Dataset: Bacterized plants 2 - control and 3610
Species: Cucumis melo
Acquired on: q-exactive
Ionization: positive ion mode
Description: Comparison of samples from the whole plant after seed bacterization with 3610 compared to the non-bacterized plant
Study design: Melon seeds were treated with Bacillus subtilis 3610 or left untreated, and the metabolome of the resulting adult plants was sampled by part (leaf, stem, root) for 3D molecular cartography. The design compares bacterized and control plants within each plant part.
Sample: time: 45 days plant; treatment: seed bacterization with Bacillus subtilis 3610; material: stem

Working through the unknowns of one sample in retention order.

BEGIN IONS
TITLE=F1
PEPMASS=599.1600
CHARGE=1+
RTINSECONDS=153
270.7067 3
315.7677 4
379.1011 16 C16H20NaO9+
383.4267 4
567.1331 12 C23H28NaO15+ loss of CH4O
599.1588 100 C24H32NaO16+ precursor
END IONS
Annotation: Ion C24H32NaO16+, likely [M+Na]+ of C24H32O16; structure open. A better scan would help confirm this. (p = 0.82)

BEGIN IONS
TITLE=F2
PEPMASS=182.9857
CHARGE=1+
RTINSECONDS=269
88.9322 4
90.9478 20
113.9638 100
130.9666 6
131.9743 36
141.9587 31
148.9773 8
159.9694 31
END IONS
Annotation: Reads as inorganic or metal-containing ion. (p = 0.80)

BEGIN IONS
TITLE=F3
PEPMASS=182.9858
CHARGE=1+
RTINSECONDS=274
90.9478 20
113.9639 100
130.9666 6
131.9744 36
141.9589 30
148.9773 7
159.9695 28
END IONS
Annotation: Reads as inorganic or metal-containing ion. (p = 0.80)

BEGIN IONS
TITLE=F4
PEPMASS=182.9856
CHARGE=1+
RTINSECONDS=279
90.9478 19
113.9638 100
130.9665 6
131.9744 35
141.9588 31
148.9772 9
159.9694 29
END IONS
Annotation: Reads as inorganic or metal-containing ion. (p = 0.80)

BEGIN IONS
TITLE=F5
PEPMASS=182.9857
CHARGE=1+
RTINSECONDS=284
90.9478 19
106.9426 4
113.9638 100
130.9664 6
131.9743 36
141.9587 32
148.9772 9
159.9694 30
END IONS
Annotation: Reads as inorganic or metal-containing ion. (p = 0.80)

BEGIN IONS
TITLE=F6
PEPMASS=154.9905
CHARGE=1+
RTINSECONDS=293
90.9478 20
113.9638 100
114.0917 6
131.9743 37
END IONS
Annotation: Reads as inorganic or metal-containing ion. (p = 0.80)

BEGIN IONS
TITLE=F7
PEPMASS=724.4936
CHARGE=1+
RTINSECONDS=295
79.0544 25 C6H7+
81.0701 20 C6H9+
91.0541 5 C7H7+
93.0700 24 C7H9+
95.0855 22 C7H11+
105.0697 6 C8H9+
107.0850 11 C8H11+
109.1013 8 C8H13+
119.0857 8 C9H11+
121.1013 21 C9H13+
123.1163 4 C9H15+
131.0850 4 C10H11+
133.1008 6 C10H13+
135.1163 8 C10H15+
149.1324 4 C11H17+
169.0262 4 C4H10O5P+
595.4722 100
END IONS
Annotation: Best ion formula, uncertain: C40H71NO8P+. (p = 0.86)

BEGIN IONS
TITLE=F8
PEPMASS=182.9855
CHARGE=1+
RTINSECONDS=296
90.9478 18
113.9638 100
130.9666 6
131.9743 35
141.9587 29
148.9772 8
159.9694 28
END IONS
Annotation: Reads as inorganic or metal-containing ion. (p = 0.80)

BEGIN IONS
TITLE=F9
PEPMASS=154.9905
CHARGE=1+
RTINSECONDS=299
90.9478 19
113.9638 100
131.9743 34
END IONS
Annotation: Reads as inorganic or metal-containing ion. (p = 0.80)

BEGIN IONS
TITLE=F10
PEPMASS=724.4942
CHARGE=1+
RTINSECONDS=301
79.0544 21 C6H7+
81.0700 21 C6H9+
91.0544 12 C7H7+
93.0700 28 C7H9+
95.0857 21 C7H11+
105.0700 9 C8H9+
107.0858 21 C8H11+
109.1015 9 C8H13+
119.0857 10 C9H11+
121.1013 23 C9H13+
133.1012 11 C10H13+
135.1169 15 C10H15+
149.1324 7 C11H17+
173.1328 4 C13H17+
317.2474 8 C21H33O2+
595.4724 100
END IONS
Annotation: Best ion formula, uncertain: C40H71NO8P+. (p = 0.86)

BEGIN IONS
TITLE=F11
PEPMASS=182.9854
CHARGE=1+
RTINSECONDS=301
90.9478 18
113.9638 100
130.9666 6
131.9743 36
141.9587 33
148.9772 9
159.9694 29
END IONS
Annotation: Reads as inorganic or metal-containing ion. (p = 0.80)

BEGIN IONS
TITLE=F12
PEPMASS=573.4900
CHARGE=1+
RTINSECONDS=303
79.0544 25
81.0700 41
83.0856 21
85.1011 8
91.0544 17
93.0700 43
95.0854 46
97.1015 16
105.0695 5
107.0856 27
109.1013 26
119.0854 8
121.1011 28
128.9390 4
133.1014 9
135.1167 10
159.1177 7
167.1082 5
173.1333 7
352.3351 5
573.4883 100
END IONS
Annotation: Tentative formulas, best first: C37H65O4+ (score 0.70, explains 95%). If C37H65O4+: fragment formulas: 173.1333 C13H17+, 159.1177 C12H15+, 135.1167 C10H15+, 133.1014 C10H13+, 121.1011 C9H13+, 119.0854 C9H11+, 109.1013 C8H13+, 107.0856 C8H11+, 105.0695 C8H9+, 97.1015 C7H13+, 95.0854 C7H11+, 93.0700 C7H9+, 91.0544 C7H7+, 85.1011 C6H13+, 83.0856 C6H11+, 81.0700 C6H9+, 79.0544 C6H7+. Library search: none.

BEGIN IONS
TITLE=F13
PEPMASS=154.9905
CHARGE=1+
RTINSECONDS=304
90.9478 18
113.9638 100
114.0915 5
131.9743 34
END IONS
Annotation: Reads as inorganic or metal-containing ion. (p = 0.80)

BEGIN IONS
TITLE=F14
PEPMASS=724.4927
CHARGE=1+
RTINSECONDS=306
79.0545 19 C6H7+
81.0701 25 C6H9+
91.0542 11 C7H7+
93.0699 33 C7H9+
95.0857 17 C7H11+
105.0699 9 C8H9+
107.0856 17 C8H11+
109.1013 11 C8H13+
112.9996 5 CH6O4P+
119.0853 10 C9H11+
121.1013 19 C9H13+
131.0856 7 C10H11+
133.1013 9 C10H13+
135.1168 14 C10H15+
145.1013 5 C11H13+
147.1171 7 C11H15+
149.1327 5 C11H17+
161.1328 5 C12H17+
169.0260 8 C4H10O5P+
261.2216 7 C18H29O+
317.2481 6 C21H33O2+
335.2593 5 C21H35O3+
595.4725 100
END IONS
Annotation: Best ion formula, uncertain: C40H71NO8P+. (p = 0.86)

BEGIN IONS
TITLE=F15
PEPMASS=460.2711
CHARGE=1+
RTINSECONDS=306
119.0854 24 C9H11+
133.0648 100 C9H9O+
263.1276 4 C15H19O4+
281.1388 25 C15H21O5+
END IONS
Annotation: Best ion formula, uncertain: C26H38NO6+. (p = 0.84)

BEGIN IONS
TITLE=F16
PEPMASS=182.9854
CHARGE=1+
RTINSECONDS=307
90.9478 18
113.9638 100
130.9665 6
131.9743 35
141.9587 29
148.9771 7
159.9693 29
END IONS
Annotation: Reads as inorganic or metal-containing ion. (p = 0.80)
